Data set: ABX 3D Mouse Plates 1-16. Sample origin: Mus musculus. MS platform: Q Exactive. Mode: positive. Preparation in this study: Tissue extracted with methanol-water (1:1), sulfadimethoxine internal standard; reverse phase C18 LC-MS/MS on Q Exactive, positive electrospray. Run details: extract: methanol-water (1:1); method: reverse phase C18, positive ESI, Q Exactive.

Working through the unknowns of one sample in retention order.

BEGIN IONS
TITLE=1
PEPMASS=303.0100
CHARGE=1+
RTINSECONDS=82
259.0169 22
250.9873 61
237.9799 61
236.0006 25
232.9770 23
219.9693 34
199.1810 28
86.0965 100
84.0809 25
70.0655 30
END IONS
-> Reads as iron adduct ion (FeC9H15N2O4S+).

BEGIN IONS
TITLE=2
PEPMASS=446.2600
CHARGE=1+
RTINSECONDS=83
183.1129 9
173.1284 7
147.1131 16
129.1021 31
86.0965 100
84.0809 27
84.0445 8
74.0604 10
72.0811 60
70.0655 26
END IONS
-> Fragments with one fitting formula: 147.1131 C6H15N2O2+, 86.0965 C5H12N+, 84.0809 C5H10N+, 84.0445 C4H6NO+, 74.0604 C3H8NO+, 72.0811 C4H10N+, 70.0655 C4H8N+. No confident formula. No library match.

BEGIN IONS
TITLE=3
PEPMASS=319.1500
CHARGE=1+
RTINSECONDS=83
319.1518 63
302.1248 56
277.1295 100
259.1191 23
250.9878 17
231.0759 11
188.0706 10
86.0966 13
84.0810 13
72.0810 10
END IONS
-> Best ion formula, uncertain: C14H19N6O3+. This scan alone may not settle the call.
Annotated peaks: 72.0810 C4H10N+; 84.0810 C5H10N+; 86.0966 C5H12N+; 188.0706 C11H10NO2+ loss of C3H9N5O; 231.0759 C12H11N2O3+ loss of C2H8N4; 259.1191 C13H15N4O2+ loss of CH4N2O; 277.1295 C13H17N4O3+ loss of CH2N2; 302.1248 C14H16N5O3+ loss of NH3; 319.1518 C14H19N6O3+ precursor
